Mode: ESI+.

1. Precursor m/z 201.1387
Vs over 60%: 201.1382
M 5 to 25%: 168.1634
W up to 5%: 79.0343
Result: Ion formula C13H17N2+; adduct and structure open. This scan alone may not settle the call. RT = 3.4 min

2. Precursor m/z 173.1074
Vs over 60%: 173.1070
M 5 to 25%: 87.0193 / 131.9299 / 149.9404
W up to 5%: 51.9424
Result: Reads as inorganic or metal-containing ion. This scan alone may not settle the call. RT = 3.4 min

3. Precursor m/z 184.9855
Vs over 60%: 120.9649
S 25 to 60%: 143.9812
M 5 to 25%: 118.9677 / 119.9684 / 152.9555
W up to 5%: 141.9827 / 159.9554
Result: Reads as inorganic or metal-containing ion. RT = 3.4 min

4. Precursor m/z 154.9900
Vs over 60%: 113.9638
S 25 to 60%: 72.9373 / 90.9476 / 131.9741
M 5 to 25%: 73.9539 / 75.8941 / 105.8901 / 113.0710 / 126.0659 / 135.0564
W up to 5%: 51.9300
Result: Reads as inorganic or metal-containing ion. RT = 3.4 min

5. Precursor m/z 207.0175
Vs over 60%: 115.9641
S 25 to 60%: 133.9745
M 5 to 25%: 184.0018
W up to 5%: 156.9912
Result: Reads as inorganic or metal-containing ion. RT = 3.5 min

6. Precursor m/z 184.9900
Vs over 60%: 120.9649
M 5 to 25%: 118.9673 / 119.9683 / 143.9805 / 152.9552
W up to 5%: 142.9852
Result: Reads as inorganic or metal-containing ion. RT = 3.6 min

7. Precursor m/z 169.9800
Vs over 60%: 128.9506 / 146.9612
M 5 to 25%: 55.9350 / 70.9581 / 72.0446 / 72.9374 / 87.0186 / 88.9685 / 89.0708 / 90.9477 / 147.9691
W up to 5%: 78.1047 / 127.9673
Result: Reads as inorganic or metal-containing ion. RT = 3.7 min

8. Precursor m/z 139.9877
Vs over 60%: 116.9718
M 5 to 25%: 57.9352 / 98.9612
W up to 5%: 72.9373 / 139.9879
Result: Reads as inorganic or metal-containing ion. RT = 3.7 min

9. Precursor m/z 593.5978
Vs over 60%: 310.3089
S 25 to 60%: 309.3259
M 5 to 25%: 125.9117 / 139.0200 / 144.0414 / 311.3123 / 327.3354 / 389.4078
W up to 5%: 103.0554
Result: Tentatively CCCCCCCCCCCCCCCCCC(=O)NCCNC(=O)CCCCCCCCCCCCCCCCC or a related isomer (C38H76N2O2, [M+H]+). Likely class: Fatty Acyls. RT = 3.7 min.
Chance of each structure for C38H76N2O2 [M+H]+: CCCCCCCCCCCCCCCCCC(=O)NCCNC(=O)CCCCCCCCCCCCCCCCC, p=49%; none of these, p=51%

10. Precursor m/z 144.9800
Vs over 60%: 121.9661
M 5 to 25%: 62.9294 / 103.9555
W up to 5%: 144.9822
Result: Reads as inorganic or metal-containing ion. This scan alone may not settle the call. RT = 3.7 min

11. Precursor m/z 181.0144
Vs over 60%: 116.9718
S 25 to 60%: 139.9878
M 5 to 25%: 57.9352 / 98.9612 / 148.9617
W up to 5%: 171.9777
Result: Reads as inorganic or metal-containing ion. RT = 3.7 min

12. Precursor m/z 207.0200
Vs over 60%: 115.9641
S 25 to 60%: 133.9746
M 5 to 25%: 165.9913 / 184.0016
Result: Reads as inorganic or metal-containing ion. This scan alone may not settle the call. RT = 3.9 min

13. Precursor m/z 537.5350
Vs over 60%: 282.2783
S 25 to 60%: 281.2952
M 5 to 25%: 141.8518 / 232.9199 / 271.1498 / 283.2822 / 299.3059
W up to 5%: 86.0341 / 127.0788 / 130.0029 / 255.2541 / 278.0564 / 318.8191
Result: Tentatively N-[2-(hexadecanoylamino)ethyl]hexadecanamide, CCCCCCCCCCCCCCCC(=O)NCCNC(=O)CCCCCCCCCCCCCCC or a related isomer (C34H68N2O2, [M+H]+). Likely class: Fatty Acyls. This scan alone may not settle the call. RT = 4.0 min.
Chance of each structure for C34H68N2O2 [M+H]+: N-[2-(hexadecanoylamino)ethyl]hexadecanamide, CCCCCCCCCCCCCCCC(=O)NCCNC(=O)CCCCCCCCCCCCCCC, p=68%; 2-hexyl-N-[2-(2-hexyldecanoylamino)ethyl]decanamide, CCCCCCCCC(CCCCCC)C(=O)NCCNC(=O)C(CCCCCC)CCCCCCCC, p=4%; none of these, p=28%

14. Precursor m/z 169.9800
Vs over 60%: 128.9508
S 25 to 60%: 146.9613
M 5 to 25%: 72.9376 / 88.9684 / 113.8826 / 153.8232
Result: Reads as inorganic or metal-containing ion. RT = 4.0 min

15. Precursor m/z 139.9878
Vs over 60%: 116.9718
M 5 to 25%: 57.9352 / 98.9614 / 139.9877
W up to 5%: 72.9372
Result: Reads as inorganic or metal-containing ion. RT = 4.0 min

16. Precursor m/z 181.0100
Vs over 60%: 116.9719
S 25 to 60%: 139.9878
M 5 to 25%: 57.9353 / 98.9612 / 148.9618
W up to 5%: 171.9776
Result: Reads as inorganic or metal-containing ion. RT = 4.1 min

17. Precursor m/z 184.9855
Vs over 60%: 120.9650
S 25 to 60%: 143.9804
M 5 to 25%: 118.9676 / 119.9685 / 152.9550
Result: Reads as inorganic or metal-containing ion. RT = 4.1 min

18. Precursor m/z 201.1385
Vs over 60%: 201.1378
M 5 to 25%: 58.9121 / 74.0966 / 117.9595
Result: Tentative composition C13H17N2+. Another ion of the same compound would help confirm this. RT = 4.3 min

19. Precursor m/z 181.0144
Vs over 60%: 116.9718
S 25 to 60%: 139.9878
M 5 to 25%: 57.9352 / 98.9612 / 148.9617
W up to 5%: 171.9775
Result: Reads as inorganic or metal-containing ion. RT = 4.3 min

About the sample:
MS platform: Q Exactive
Run type: blank
Method: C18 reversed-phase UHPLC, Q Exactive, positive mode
Dataset: SEED - Rat Cecum
Keywords: SEED, CMI, rat, cecum
